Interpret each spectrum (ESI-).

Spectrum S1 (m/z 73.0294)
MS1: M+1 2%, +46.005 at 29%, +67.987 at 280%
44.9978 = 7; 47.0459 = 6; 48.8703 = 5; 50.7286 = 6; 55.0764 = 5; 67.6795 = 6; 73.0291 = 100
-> Ion formula C3H5O2-; adduct and structure open. tR 0.6 min. Energy setting: 35.

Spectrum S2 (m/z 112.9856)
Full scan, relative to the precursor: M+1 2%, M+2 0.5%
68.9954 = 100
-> Tentatively Trifluoroacetic acid, O=C(O)C(F)(F)F or a related isomer (C2HF3O2, [M-H]-). Class: Carboxylic acids and derivatives. Estimated probability 0.52. tR 0.7 min. Energy setting: 35.
Fragment ions: 68.9954: CF3- loss of CO2
Possible structures for C2HF3O2 [M-H]- (probability): Trifluoroacetic acid, O=C(O)C(F)(F)F (49%); not listed (51%)

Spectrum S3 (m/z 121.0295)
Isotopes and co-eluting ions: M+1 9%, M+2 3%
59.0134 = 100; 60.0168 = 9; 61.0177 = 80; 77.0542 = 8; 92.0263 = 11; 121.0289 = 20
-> Ion C7H5O2-, likely [M-H]- of C7H6O2; structure open. tR 0.7 min. Energy setting: 35.

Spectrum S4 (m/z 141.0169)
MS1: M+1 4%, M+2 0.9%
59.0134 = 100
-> Ion formula C4H6NaO4-; adduct and structure open. Another ion of the same compound would help confirm this. Estimated probability 0.93. tR 0.7 min. Energy setting: 35.
Fragment ions: 59.0134: C2H3O2- loss of C2H3NaO2

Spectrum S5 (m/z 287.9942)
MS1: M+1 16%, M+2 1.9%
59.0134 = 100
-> Low-mass fragments fit 59.0134 C2H3O2-. Formula candidates: C8H8N3O5P2- 0.44. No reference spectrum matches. tR 0.7 min. Energy setting: 35.

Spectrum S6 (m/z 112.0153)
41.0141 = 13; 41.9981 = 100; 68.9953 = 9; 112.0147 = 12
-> Tentatively 2H-1,2,4-triazine-3,5-dione, O=c1cn[nH]c(=O)[nH]1 (C3H3N3O2, [M-H]-). Class: Diazines. Estimated probability 0.69. tR 0.7 min. Energy setting: 35.
Fragment ions: 112.0147: precursor; 41.9981: CNO- loss of C2H2N2O
Possible structures for C3H3N3O2 [M-H]- (probability): 2H-1,2,4-triazine-3,5-dione, O=c1cn[nH]c(=O)[nH]1 (69%); 2-amino-1H-imidazole-4,5-dione, NC1=NC(=O)C(=O)N1 (5%); not listed (26%)

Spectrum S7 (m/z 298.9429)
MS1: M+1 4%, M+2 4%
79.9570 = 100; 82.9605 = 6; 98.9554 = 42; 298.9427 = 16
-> Reads as inorganic or metal-containing ion. Estimated probability 0.80. tR 0.7 min. Energy setting: 35.

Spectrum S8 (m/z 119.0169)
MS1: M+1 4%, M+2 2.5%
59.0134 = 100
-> Best ion formula, uncertain: C4H7O2S-. Another ion of the same compound would help confirm this. Estimated probability 0.77. tR 0.7 min. Energy setting: 35.
Fragment ions: 59.0134: C2H3O2- loss of C2H4S

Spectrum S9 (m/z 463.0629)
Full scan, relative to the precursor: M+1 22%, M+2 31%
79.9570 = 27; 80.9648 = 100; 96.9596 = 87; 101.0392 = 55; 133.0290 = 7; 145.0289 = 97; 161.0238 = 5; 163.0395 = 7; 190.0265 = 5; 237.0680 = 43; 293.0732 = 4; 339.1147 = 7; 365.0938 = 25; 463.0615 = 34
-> Low-mass fragments fit 101.0392 C8H5-. Formula candidates: C22H20ClO7S- 0.09. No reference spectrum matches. tR 0.7 min. Energy setting: 35.

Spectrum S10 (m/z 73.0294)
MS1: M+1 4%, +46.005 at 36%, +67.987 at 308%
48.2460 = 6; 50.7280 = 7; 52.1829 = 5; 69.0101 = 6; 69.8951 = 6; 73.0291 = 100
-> Ion formula C3H5O2-; adduct and structure open. This scan alone may not settle the call. tR 0.7 min. Energy setting: 35.

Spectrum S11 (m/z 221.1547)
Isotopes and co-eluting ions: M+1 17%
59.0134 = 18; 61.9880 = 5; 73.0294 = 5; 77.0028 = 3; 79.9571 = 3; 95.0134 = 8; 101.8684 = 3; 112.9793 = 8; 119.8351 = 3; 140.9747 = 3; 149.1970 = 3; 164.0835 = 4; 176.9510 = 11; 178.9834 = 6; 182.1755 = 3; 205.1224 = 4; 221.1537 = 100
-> Ion formula C14H21O2-; adduct and structure open. tR 0.7 min. Energy setting: 35.

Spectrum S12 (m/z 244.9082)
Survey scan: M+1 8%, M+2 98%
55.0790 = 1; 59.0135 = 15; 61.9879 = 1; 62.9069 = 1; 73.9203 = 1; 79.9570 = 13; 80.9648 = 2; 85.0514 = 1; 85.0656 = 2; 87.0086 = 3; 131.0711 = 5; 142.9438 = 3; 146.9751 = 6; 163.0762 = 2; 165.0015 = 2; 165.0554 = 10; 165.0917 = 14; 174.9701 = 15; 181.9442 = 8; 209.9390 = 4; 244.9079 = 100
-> Ion formula C8Cl3N2O-; adduct and structure open. tR 0.7 min. Energy setting: 35.

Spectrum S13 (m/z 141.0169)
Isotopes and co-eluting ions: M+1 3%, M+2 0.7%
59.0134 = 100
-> Ion formula C4H6NaO4-; adduct and structure open. Another ion of the same compound would help confirm this. Estimated probability 0.93. tR 0.8 min. Energy setting: 35.
Fragment ions: 59.0134: C2H3O2- loss of C2H3NaO2

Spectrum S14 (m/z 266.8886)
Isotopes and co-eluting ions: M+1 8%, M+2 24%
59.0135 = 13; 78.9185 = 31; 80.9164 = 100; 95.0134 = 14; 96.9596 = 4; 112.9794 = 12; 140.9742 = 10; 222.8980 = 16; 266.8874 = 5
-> Reads as inorganic or metal-containing ion. Estimated probability 0.80. tR 0.8 min. Energy setting: 35.

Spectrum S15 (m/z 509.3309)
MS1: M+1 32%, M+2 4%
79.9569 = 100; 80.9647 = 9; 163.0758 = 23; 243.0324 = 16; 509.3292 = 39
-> Ion C29H49O5S-, likely [M-H]- of C29H50O5S; structure open. Class: Prenol lipids. Estimated probability 0.87. tR 0.8 min. Energy setting: 35.
Fragment ions: 509.3292: precursor; 243.0324: C10H11O5S-; 163.0758: C10H11O2-; 80.9647: HO3S-
Possible structures for C29H50O5S [M-H]- (probability): Cc1c(C)c2c(c(C)c1OS(=O)(=O)O)CCC(C)(CCCC(C)CCCC(C)CCCC(C)C)O2 (in silico) (21%); not listed (79%)

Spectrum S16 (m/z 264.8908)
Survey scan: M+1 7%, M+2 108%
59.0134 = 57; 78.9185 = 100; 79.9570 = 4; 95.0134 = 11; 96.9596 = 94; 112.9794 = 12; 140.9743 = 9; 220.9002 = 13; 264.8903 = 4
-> Reads as inorganic or metal-containing ion. Estimated probability 0.80. tR 0.8 min. Energy setting: 35.

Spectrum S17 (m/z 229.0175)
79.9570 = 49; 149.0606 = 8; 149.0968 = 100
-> Ion C9H9O5S-, likely [M-H]- of C9H10O5S; structure open. Some main peaks are unassigned, so the spectrum may be mixed. The spectrum may be mixed. tR 0.8 min. Energy setting: 35.

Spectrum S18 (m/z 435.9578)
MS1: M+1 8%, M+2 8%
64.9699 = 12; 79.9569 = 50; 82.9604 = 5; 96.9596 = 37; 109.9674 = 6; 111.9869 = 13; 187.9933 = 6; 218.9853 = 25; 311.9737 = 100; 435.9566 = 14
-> Reads as inorganic or metal-containing ion. Estimated probability 0.80. tR 0.8 min. Energy setting: 35.

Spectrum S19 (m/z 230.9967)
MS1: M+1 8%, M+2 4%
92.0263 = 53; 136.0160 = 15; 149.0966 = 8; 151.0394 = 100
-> Tentatively methyl-4-hydroxybenzoate O-sulfate, COC(=O)c1ccc(OS(=O)(=O)O)cc1 or a related isomer (C8H8O6S, [M-H]-). Estimated probability 0.51. tR 0.8 min. Energy setting: 35.
Fragment ions: 151.0394: C8H7O3- loss of SO3; 136.0160: C7H4O3-•; 92.0263: C6H4O-•
Possible structures for C8H8O6S [M-H]- (probability): methyl-4-hydroxybenzoate O-sulfate, COC(=O)c1ccc(OS(=O)(=O)O)cc1 (45%); Vanillin-4-sulfate, COc1cc(C=O)ccc1OS(=O)(=O)O (4%); COC(=O)c1cccc(OS(=O)(=O)O)c1 (in silico) (3%); not listed (48%)

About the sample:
Source: Homo sapiens
MS platform: Thermo Orbitrap Fusion Lumos Tribrid
Treatment: CD19 CAR T cell therapy
Method: HILIC negative
Clinical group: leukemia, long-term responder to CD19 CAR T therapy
Material: bone marrow serum
Time: day 28 after CAR T infusion
Sample metadata: sample source: Bone marrow serum
Title: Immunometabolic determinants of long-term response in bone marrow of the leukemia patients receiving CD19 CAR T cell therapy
